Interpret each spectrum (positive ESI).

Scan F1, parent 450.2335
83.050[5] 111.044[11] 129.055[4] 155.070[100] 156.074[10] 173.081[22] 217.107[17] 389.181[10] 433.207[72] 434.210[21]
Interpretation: [M+NH4]+ of C20H32O10, probably 1,4,7,14,17,20-hexaoxacyclohexacosane-8,13,21,26-tetrone, O=C1CCCCC(=O)OCCOCCOC(=O)CCCCC(=O)OCCOCCO1. Retention time: 10.4 min.
Annotated peaks: 83.050 = C5H7O+; 111.044 = C6H7O2+; 217.107 = C10H17O5+; 389.181 = C18H29O9+ (C2H7NO lost); 433.207 = C20H33O10+ (NH3 lost)
Structure candidates for C20H32O10 [M+NH4]+, most likely first: 0.74 1,4,7,14,17,20-hexaoxacyclohexacosane-8,13,21,26-tetrone, O=C1CCCCC(=O)OCCOCCOC(=O)CCCCC(=O)OCCOCCO1; 0.26 other

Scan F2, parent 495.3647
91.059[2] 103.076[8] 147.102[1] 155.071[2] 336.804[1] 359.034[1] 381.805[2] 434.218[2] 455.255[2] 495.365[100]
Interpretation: [M+Na]+ of C27H52O6; a weak lead is CCCCCCCCC=CCCCCCCCC(=O)OCCOCCOCCOCCOC or something close to it. Another ion of the same compound would help confirm this. Retention time: 9.0 min.
Annotated peaks: 103.076 = C5H11O2+; 147.102 = C7H15O3+; 495.365 = C27H52NaO6+ precursor

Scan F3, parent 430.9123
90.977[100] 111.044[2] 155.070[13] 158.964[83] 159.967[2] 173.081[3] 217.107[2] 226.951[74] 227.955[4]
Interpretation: Reads as inorganic or metal-containing ion. Retention time: 10.8 min.

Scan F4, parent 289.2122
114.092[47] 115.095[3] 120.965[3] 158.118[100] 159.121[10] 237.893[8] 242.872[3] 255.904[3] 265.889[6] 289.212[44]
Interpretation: Best ion formula, uncertain: C14H29N2O4+. Retention time: 10.9 min.
Annotated peaks: 114.092 = C6H12NO+; 158.118 = C8H16NO2+; 289.212 = C14H29N2O4+ precursor

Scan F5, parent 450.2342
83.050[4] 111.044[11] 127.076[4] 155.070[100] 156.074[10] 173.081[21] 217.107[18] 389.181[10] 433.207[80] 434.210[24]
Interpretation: [M+NH4]+ of C20H32O10, probably 1,4,7,14,17,20-hexaoxacyclohexacosane-8,13,21,26-tetrone, O=C1CCCCC(=O)OCCOCCOC(=O)CCCCC(=O)OCCOCCO1. Retention time: 9.9 min.
Annotated peaks: 83.050 = C5H7O+; 111.044 = C6H7O2+; 217.107 = C10H17O5+; 389.181 = C18H29O9+ (C2H7NO lost); 433.207 = C20H33O10+ (NH3 lost)
Structure candidates for C20H32O10 [M+NH4]+, most likely first: 0.74 1,4,7,14,17,20-hexaoxacyclohexacosane-8,13,21,26-tetrone, O=C1CCCCC(=O)OCCOCCOC(=O)CCCCC(=O)OCCOCCO1; 0.26 other

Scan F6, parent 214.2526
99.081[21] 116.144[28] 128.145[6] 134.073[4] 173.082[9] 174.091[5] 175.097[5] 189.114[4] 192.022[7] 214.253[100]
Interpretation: Best ion formula, uncertain: C14H32N+. A better scan would help confirm this. Retention time: 10.8 min.

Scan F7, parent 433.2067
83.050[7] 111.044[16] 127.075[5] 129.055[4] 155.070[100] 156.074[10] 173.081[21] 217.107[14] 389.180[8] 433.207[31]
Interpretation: [M+H]+ of C20H32O10; best candidate, uncertain: 1,4,7,14,17,20-hexaoxacyclohexacosane-8,13,21,26-tetrone, O=C1CCCCC(=O)OCCOCCOC(=O)CCCCC(=O)OCCOCCO1. Retention time: 10.3 min.
Annotated peaks: 83.050 = C5H7O+; 111.044 = C6H7O2+; 127.075 = C7H11O2+; 217.107 = C10H17O5+; 389.180 = C18H29O9+ (C2H4O lost); 433.207 = C20H33O10+ precursor
Structure candidates for C20H32O10 [M+H]+, most likely first: 0.67 1,4,7,14,17,20-hexaoxacyclohexacosane-8,13,21,26-tetrone, O=C1CCCCC(=O)OCCOCCOC(=O)CCCCC(=O)OCCOCCO1; 0.33 other

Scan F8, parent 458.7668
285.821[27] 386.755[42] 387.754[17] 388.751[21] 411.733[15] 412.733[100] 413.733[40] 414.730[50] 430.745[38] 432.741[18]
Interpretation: Reads as inorganic or metal-containing ion. Retention time: 10.9 min.

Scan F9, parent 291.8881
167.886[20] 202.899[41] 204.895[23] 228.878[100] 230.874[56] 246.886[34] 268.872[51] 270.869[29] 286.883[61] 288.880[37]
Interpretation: Reads as inorganic or metal-containing ion. Retention time: 10.9 min.

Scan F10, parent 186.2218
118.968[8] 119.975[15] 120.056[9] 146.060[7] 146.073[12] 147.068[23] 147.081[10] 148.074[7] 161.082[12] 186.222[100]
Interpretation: Best ion formula, uncertain: C12H28N+. Possibly formed in the source. Retention time: 10.6 min.

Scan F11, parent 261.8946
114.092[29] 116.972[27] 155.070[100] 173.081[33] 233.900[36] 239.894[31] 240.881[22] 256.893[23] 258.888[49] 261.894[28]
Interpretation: Reads as inorganic or metal-containing ion. Retention time: 10.9 min.

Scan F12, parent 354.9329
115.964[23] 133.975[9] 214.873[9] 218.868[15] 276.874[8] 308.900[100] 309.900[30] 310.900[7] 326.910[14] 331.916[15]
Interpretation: Reads as inorganic or metal-containing ion. Retention time: 10.9 min.

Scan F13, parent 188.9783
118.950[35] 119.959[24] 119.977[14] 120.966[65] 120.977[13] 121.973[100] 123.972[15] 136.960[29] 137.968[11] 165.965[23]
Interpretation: Reads as inorganic or metal-containing ion. Retention time: 10.9 min.

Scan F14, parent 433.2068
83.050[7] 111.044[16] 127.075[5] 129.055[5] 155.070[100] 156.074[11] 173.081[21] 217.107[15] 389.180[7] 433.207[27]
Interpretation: [M+H]+ of C20H32O10; best candidate, uncertain: 1,4,7,14,17,20-hexaoxacyclohexacosane-8,13,21,26-tetrone, O=C1CCCCC(=O)OCCOCCOC(=O)CCCCC(=O)OCCOCCO1. Retention time: 9.6 min.
Annotated peaks: 83.050 = C5H7O+; 111.044 = C6H7O2+; 127.075 = C7H11O2+; 129.055 = C6H9O3+; 217.107 = C10H17O5+; 389.180 = C18H29O9+ (C2H4O lost); 433.207 = C20H33O10+ precursor
Structure candidates for C20H32O10 [M+H]+, most likely first: 0.67 1,4,7,14,17,20-hexaoxacyclohexacosane-8,13,21,26-tetrone, O=C1CCCCC(=O)OCCOCCOC(=O)CCCCC(=O)OCCOCCO1; 0.33 other

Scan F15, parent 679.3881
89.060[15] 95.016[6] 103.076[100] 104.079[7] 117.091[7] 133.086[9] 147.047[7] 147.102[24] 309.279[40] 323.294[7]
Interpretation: Best ion formula, uncertain: C33H59O14+. Retention time: 8.9 min.
Annotated peaks: 89.060 = C4H9O2+; 103.076 = C5H11O2+; 117.091 = C6H13O2+; 133.086 = C6H13O3+; 147.102 = C7H15O3+; 309.279 = C20H37O2+; 323.294 = C21H39O2+
Structure candidates for C33H58O14 [M+H]+, most likely first: 0.15 COCCOCCOCCOc1cc(COC(C)=O)cc(OCCOCCOCCOC)c1OCCOCCOCCOC(C)(C)C; 0.85 other

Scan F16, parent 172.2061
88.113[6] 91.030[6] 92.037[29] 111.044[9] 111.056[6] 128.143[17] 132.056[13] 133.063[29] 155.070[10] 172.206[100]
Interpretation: Best ion formula, uncertain: C11H26N+. This spectrum alone may not be enough to confirm it. Retention time: 10.0 min.

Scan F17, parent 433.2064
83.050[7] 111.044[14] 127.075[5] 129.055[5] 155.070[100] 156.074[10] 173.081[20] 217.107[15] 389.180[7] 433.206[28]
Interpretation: [M+H]+ of C20H32O10; best candidate, uncertain: 1,4,7,14,17,20-hexaoxacyclohexacosane-8,13,21,26-tetrone, O=C1CCCCC(=O)OCCOCCOC(=O)CCCCC(=O)OCCOCCO1. Likely class: Carboxylic acids and derivatives. Retention time: 10.8 min.
Annotated peaks: 83.050 = C5H7O+; 111.044 = C6H7O2+; 127.075 = C7H11O2+; 129.055 = C6H9O3+; 217.107 = C10H17O5+; 389.180 = C18H29O9+ (C2H4O lost); 433.206 = C20H33O10+ precursor
Structure candidates for C20H32O10 [M+H]+, most likely first: 0.67 1,4,7,14,17,20-hexaoxacyclohexacosane-8,13,21,26-tetrone, O=C1CCCCC(=O)OCCOCCOC(=O)CCCCC(=O)OCCOCCO1; 0.33 other

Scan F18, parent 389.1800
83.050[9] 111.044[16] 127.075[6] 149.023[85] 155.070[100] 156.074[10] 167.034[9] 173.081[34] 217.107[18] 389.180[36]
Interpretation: [M+H]+ of C18H28O9; best candidate, uncertain: 1,4,7,14,17-pentaoxacyclotricosane-8,13,18,23-tetrone, O=C1CCCCC(=O)OCCOC(=O)CCCCC(=O)OCCOCCO1. Retention time: 10.3 min.
Annotated peaks: 83.050 = C5H7O+; 111.044 = C6H7O2+; 127.075 = C7H11O2+; 149.023 = C8H5O3+; 167.034 = C8H7O4+; 217.107 = C10H17O5+; 389.180 = C18H29O9+ precursor
Structure candidates for C18H28O9 [M+H]+, most likely first: 0.65 1,4,7,14,17-pentaoxacyclotricosane-8,13,18,23-tetrone, O=C1CCCCC(=O)OCCOC(=O)CCCCC(=O)OCCOCCO1; 0.35 other

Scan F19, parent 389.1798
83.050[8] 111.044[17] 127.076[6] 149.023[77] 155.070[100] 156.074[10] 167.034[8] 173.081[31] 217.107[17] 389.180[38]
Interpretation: [M+H]+ of C18H28O9; best candidate, uncertain: 1,4,7,14,17-pentaoxacyclotricosane-8,13,18,23-tetrone, O=C1CCCCC(=O)OCCOC(=O)CCCCC(=O)OCCOCCO1. Retention time: 10.7 min.
Annotated peaks: 83.050 = C5H7O+; 111.044 = C6H7O2+; 127.076 = C7H11O2+; 149.023 = C8H5O3+; 167.034 = C8H7O4+; 217.107 = C10H17O5+; 389.180 = C18H29O9+ precursor
Structure candidates for C18H28O9 [M+H]+, most likely first: 0.65 1,4,7,14,17-pentaoxacyclotricosane-8,13,18,23-tetrone, O=C1CCCCC(=O)OCCOC(=O)CCCCC(=O)OCCOCCO1; 0.35 other

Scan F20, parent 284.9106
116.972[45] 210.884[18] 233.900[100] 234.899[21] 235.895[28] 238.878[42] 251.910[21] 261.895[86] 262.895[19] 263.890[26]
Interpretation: Reads as inorganic or metal-containing ion. Retention time: 10.9 min.

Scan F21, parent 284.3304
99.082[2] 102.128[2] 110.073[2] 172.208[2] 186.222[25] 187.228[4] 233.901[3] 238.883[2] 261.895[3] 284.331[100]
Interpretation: Best ion formula, uncertain: C19H42N+. A better scan would help confirm this. Retention time: 10.7 min.
Annotated peaks: 102.128 = C6H16N+; 172.208 = C11H26N+; 186.222 = C12H28N+ (C7H14 lost); 284.331 = C19H42N+ precursor

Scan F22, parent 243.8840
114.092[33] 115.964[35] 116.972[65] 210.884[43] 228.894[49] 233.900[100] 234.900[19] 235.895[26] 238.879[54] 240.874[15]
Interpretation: Reads as inorganic or metal-containing ion. Retention time: 10.9 min.

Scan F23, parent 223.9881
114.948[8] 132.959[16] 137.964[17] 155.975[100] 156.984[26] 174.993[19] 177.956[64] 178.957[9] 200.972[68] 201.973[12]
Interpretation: Reads as inorganic or metal-containing ion. Retention time: 10.9 min.

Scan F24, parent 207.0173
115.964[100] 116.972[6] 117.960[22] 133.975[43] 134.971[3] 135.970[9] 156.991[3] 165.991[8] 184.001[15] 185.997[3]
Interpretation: Reads as inorganic or metal-containing ion. Retention time: 10.9 min.

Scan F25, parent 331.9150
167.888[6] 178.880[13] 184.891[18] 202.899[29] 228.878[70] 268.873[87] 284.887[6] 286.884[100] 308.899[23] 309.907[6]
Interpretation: Reads as inorganic or metal-containing ion. Retention time: 10.9 min.

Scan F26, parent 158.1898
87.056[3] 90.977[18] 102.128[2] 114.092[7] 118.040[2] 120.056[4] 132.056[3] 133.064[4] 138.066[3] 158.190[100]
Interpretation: Reads as inorganic or metal-containing ion. A better scan would help confirm this. Retention time: 10.8 min.

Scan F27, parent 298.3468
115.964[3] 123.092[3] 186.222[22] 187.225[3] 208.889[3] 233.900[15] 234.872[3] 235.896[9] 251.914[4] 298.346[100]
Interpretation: Best ion formula, uncertain: C20H44N+. Retention time: 10.9 min.

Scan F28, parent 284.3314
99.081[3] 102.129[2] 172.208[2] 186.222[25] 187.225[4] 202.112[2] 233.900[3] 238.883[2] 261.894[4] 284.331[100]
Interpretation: Best ion formula, uncertain: C19H42N+. A better scan would help confirm this. Retention time: 10.1 min.
Annotated peaks: 102.129 = C6H16N+; 172.208 = C11H26N+; 186.222 = C12H28N+ (C7H14 lost); 284.331 = C19H42N+ precursor

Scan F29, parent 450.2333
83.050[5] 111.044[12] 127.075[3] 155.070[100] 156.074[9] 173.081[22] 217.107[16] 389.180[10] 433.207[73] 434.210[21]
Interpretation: [M+NH4]+ of C20H32O10, probably 1,4,7,14,17,20-hexaoxacyclohexacosane-8,13,21,26-tetrone, O=C1CCCCC(=O)OCCOCCOC(=O)CCCCC(=O)OCCOCCO1. Retention time: 9.2 min.
Annotated peaks: 83.050 = C5H7O+; 111.044 = C6H7O2+; 217.107 = C10H17O5+; 389.180 = C18H29O9+ (C2H7NO lost); 433.207 = C20H33O10+ (NH3 lost)
Structure candidates for C20H32O10 [M+NH4]+, most likely first: 0.74 1,4,7,14,17,20-hexaoxacyclohexacosane-8,13,21,26-tetrone, O=C1CCCCC(=O)OCCOCCOC(=O)CCCCC(=O)OCCOCCO1; 0.26 other

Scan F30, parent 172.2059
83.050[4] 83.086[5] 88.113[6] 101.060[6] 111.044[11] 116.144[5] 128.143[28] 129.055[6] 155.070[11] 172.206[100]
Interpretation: C11H26N+; most likely C11H25N as [M+H]+. No structure assigned. Likely class: Organonitrogen compounds. A better scan would help confirm this. Retention time: 10.9 min.
Annotated peaks: 83.086 = C6H11+ (C5H15N lost); 88.113 = C5H14N+ (C6H12 lost); 116.144 = C7H18N+ (C4H8 lost); 128.143 = C8H18N+ (C3H8 lost); 172.206 = C11H26N+ precursor

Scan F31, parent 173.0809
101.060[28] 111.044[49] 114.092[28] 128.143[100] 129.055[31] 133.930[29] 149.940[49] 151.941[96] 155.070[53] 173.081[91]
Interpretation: Ion formula C8H13O4+; adduct and structure open. A better scan would help confirm this. Some main peaks are unassigned, so the spectrum may be mixed. Retention time: 11.0 min.

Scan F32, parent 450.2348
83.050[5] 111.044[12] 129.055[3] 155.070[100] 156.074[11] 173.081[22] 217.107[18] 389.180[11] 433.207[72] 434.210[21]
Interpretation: [M+NH4]+ of C20H32O10, probably 1,4,7,14,17,20-hexaoxacyclohexacosane-8,13,21,26-tetrone, O=C1CCCCC(=O)OCCOCCOC(=O)CCCCC(=O)OCCOCCO1. Retention time: 10.8 min.
Annotated peaks: 83.050 = C5H7O+; 111.044 = C6H7O2+; 217.107 = C10H17O5+; 389.180 = C18H29O9+ (C2H7NO lost); 433.207 = C20H33O10+ (NH3 lost)
Structure candidates for C20H32O10 [M+NH4]+, most likely first: 0.74 1,4,7,14,17,20-hexaoxacyclohexacosane-8,13,21,26-tetrone, O=C1CCCCC(=O)OCCOCCOC(=O)CCCCC(=O)OCCOCCO1; 0.26 other

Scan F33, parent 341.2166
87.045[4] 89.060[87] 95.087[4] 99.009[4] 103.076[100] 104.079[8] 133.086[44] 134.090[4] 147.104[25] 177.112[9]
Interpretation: [M+H]+ of C15H32O8; a weak lead is COCCOCCOCCOCCOCCOCCOCCO or something close to it. Retention time: 8.8 min.
Annotated peaks: 87.045 = C4H7O2+; 89.060 = C4H9O2+; 95.087 = C7H11+; 103.076 = C5H11O2+; 133.086 = C6H13O3+; 147.104 = C7H15O3+; 177.112 = C8H17O4+
Structure candidates for C15H32O8 [M+H]+, most likely first: 0.40 COCCOCCOCCOCCOCCOCCOCCO; 0.60 other

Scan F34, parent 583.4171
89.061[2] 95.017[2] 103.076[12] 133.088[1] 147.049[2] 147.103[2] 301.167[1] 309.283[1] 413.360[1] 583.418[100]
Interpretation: C31H60NaO8+; most likely C31H60O8 as [M+Na]+. No structure assigned. Retention time: 8.9 min.
Annotated peaks: 103.076 = C5H11O2+; 147.103 = C7H15O3+; 301.167 = C15H25O6+; 309.283 = C20H37O2+; 413.360 = C25H49O4+; 583.418 = C31H60NaO8+ precursor
Structure candidates for C31H60O8 [M+Na]+, most likely first: 0.19 CCCCCCCCC=CCCCCCCCC(=O)OCCOCCOCCOCCOCCOCCOC (in silico); 0.81 other

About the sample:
Sample origin: Homo sapiens
Instrument: Q Exactive
Study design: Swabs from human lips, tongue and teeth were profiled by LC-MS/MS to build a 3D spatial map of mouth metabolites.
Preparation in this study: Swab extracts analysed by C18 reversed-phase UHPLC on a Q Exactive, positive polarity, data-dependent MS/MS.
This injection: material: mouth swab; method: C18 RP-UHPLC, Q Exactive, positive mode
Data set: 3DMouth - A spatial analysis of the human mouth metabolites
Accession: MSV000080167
